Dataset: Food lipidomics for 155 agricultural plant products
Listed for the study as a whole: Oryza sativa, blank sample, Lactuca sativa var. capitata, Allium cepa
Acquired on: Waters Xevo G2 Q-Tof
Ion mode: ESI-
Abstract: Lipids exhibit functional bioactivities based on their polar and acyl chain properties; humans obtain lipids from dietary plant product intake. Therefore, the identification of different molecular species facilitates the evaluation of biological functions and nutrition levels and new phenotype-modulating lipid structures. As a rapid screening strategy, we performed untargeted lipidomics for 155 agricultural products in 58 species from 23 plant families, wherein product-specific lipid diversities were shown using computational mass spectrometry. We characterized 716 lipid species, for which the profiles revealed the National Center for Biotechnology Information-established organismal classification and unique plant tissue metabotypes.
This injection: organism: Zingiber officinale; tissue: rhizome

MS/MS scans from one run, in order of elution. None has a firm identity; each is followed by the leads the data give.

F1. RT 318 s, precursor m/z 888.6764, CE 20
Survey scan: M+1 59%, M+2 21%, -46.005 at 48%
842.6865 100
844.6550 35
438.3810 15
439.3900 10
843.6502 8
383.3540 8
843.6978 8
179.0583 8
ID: Composition C49H94NO12-; not identified further.

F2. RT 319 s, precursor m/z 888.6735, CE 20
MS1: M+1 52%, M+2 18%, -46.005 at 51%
438.3972 100 C27H52NO3-
842.6613 60
843.7165 20
179.0506 19 C13H7O-
101.0266 18
844.6835 18 C48H94NO10-
440.4139 12 C27H54NO3-
843.6780 12
ID: Composition C49H94NO12-; not identified further. Class: Sphingolipids. This scan alone may not settle the call. (p = 0.98)

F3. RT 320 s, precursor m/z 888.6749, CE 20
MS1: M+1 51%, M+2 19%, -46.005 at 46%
842.6567 100
843.6544 37 C48H91O11-
438.4214 24
161.0509 17
101.0203 13
845.1951 9
199.9142 9
680.6194 9 C42H82NO5-
ID: Composition C49H94NO12-; not identified further. This scan alone may not settle the call. (p = 0.98)

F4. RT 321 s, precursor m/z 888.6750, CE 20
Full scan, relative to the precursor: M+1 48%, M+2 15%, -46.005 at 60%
842.6688 100 C48H92NO10-
843.6586 53 C48H91O11-
843.7151 25
844.6910 21 C48H94NO10-
438.3938 17 C27H52NO3-
444.6832 10
804.5781 7 C43H82NO12-
108.0896 6
845.7170 6
844.6174 5 C46H86NO12-
337.3467 4 C23H45O-
384.3596 4
ID: Composition C49H94NO12-; not identified further. Class: Sphingolipids. This scan alone may not settle the call. (p = 0.98)

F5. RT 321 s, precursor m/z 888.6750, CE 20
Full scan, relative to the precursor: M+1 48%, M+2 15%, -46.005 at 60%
279.2332 100 C18H31O2-
161.9784 75
682.6266 61
178.8798 52
180.0672 48 C9H10NO3-
647.0135 43
384.3518 41 C23H46NO3-
531.3303 41
842.6864 41
ID: Composition C49H94NO12-; not identified further. Class: Sphingolipids. This scan alone may not settle the call. (p = 0.97)

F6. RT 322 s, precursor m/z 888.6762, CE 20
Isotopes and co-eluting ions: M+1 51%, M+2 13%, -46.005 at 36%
842.6656 100 C48H92NO10-
843.6970 61
844.6920 15 C48H94NO10-
438.3966 14 C27H52NO3-
152.1700 13
115.0652 8
119.0333 7 C4H7O4-
227.0589 5
100.9993 5
101.0279 5
162.0515 5
566.4739 5 C34H64NO5-
179.0539 4
ID: Composition C49H94NO12-; not identified further. Class: Sphingolipids. This scan alone may not settle the call. (p = 0.98)

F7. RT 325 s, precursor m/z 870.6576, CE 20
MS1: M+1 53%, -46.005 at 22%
824.6625 100 C48H90NO9-
783.5912 62 C45H83O10-
825.6589 62
367.3563 52 C24H47O2-
503.3578 43 C27H51O8-
279.2376 38
521.3544 29
368.3537 24 C23H46NO2-
152.9954 22
662.8532 22
826.6776 18 C48H92NO9-
409.3838 16 C30H49-
870.6519 15
415.2256 11 C28H31O3-
101.0263 10
504.3475 8
644.5955 8 C42H78NO3-
486.5141 8
522.3919 7
645.6079 6 C39H81O6-
811.6273 6 C47H87O10-
279.1864 6
ID: Ion formula probably C49H92NO11-. This scan alone may not settle the call. (p = 0.85)

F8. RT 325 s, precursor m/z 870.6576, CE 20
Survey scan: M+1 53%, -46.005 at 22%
367.3561 100 C24H47O2-
824.6534 35 C48H91NO7P-
783.5563 31 C44H80O9P-
260.0793 22
503.3451 19
783.5966 18
521.3669 18
644.5994 16 C42H78NO3-
825.6630 15
504.3587 12
368.3802 10
279.2342 9 C18H31O2-
368.3376 9
365.3347 8
280.2401 7
113.0244 7 C5H5O3-
152.9840 7
152.9942 6 C3H6O5P-
279.2212 5
663.6020 5
ID: Ion formula probably C49H93NO9P-. (p = 0.55)

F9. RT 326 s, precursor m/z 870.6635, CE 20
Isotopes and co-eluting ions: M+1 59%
824.6577 100 C48H90NO9-
825.6677 52
367.3590 36 C24H47O2-
784.6049 25 C48H82NO7-
644.5850 20 C38H78NO6-
279.2354 19 C18H31O2-
153.0016 17
503.3512 16
826.6705 14
783.6091 13
785.5705 11 C44H81O11-
279.2682 9 C19H35O-
645.6272 7 C47H81-
368.3631 5
522.3780 5 C30H52NO6-
237.2086 5
101.0185 5
824.7853 4
662.6102 4 C42H80NO4-
ID: Ion formula probably C49H92NO11-. Class: Sphingolipids. (p = 0.85)

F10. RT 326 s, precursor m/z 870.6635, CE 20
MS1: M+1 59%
824.6514 100
367.3611 79 C24H47O2-
783.5845 38
503.3448 32
503.3770 29
825.6758 26
784.6010 24
415.2307 21
152.9961 17
368.3465 13
521.3597 12
279.2339 12 C18H31O2-
785.5897 10 C48H81O8-
504.3519 7 C26H50NO8-
826.6765 5
812.6052 4
ID: Ion formula probably C49H92NO11-. (p = 0.54)

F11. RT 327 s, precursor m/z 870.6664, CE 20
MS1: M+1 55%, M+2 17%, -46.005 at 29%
824.6694 100 C48H90NO9-
825.6678 54
367.3537 24 C24H47O2-
826.6855 21 C48H92NO9-
644.5836 15 C38H78NO6-
783.5917 14 C45H83O10-
521.3665 11 C27H53O9-
152.9973 11
368.3587 10
279.2339 9 C18H31O2-
662.6021 7
784.5973 6
504.3596 6 C26H50NO8-
783.7564 6
415.2301 4
459.4438 4 C28H59O4-
ID: Ion formula probably C49H92NO11-. (p = 0.74)

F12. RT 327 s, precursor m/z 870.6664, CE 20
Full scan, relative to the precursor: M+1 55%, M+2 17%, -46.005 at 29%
824.6616 100 C48H90NO9-
279.2290 57
367.3572 49 C24H47O2-
783.5899 49
503.3537 38 C27H51O8-
825.6752 29
645.6060 28 C39H81O6-
152.9919 25
368.3588 24
784.6202 12
644.6058 12 C42H78NO3-
179.0545 12 C6H11O6-
113.0252 11 C5H5O3-
434.2408 8 C20H36NO9-
504.3391 7
521.3599 7
784.5699 7
853.5818 7
825.0581 7
824.3908 5
580.3488 5
280.2285 4 C17H30NO2-
ID: Ion formula probably C49H92NO11-. (p = 0.87)

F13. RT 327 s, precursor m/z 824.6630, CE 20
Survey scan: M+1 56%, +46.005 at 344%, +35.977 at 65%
824.6617 100 precursor
644.5956 33 C42H78NO3-
662.6051 28 C42H80NO4-
101.0240 19 C4H5O3-
645.6052 17
337.3496 11 C23H45O-
119.0344 10 C4H7O4-
179.0538 8
408.3833 7 C26H50NO2-
663.5878 5 C42H79O5-
338.3508 5
278.2482 5 C18H32NO-
113.0202 4
113.0289 4
664.6046 4 C45H78NO2-
131.0372 3
646.5997 3
383.3513 3 C24H47O3-
306.2430 3 C19H32NO2-
644.8318 3
663.6418 2 C47H83O-
436.3799 2 C27H50NO3-
ID: Ion formula probably C48H90NO9-. This scan alone may not settle the call. (p = 0.72)

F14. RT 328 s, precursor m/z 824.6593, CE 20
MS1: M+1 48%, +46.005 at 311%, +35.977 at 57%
824.6630 100 precursor
644.5944 32 C42H78NO3-
662.6093 18 C42H80NO4-
101.0243 17 C4H5O3-
645.6028 15
119.0347 10 C4H7O4-
113.0263 7
337.3549 7
161.0445 5 C6H9O5-
663.6130 5
179.0559 5 C6H11O6-
383.3560 5
306.2476 5
408.3792 5
664.6142 5
436.3991 4 C31H50N-
143.0353 4 C6H7O4-
646.6110 4 C42H80NO3-
278.2516 3 C18H32NO-
365.3508 3
149.0453 3 C5H9O5-
557.8684 3
ID: Likely the lipid HexCer 42:2;O3 (C48H91NO9, [M-H]-). (p = 0.74)

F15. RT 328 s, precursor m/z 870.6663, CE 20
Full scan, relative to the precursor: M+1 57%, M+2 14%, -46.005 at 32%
367.3560 100 C24H47O2-
783.5862 60
152.9939 40
784.5794 40
824.6633 39 C48H90NO9-
825.6832 31
503.3496 20
644.6072 15 C46H78N-
368.3626 13
504.3630 9
279.2372 9
101.0246 8 C4H5O3-
279.2231 7
415.2401 6 C32H31-
522.3784 5 C30H52NO6-
826.6884 5
521.3646 5 C27H53O9-
506.3497 5
645.6141 5 C43H81O3-
496.4616 4
306.2405 4
ID: Ion formula probably C49H92NO11-. This scan alone may not settle the call. (p = 0.85)
